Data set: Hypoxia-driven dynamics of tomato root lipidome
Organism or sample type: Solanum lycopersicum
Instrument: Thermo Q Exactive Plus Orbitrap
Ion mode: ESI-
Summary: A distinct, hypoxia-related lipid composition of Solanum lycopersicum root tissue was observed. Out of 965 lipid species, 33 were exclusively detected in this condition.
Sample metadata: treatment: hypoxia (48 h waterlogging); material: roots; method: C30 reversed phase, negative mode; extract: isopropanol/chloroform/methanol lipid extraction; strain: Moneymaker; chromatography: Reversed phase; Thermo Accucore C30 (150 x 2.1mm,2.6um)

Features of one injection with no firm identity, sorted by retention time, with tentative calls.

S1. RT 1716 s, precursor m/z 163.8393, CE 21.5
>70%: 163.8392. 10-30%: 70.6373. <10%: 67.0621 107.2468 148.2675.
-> Likely inorganic or metal-containing ion. A better scan would help confirm this. Confidence 0.78.

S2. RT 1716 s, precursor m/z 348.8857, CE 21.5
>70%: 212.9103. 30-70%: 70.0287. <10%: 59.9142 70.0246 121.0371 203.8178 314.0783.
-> Likely inorganic or metal-containing ion. A better scan would help confirm this. Confidence 0.78.

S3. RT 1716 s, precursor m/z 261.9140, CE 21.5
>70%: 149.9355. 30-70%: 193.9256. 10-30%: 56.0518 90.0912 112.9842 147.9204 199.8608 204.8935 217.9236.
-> Likely inorganic or metal-containing ion. Confidence 0.80.
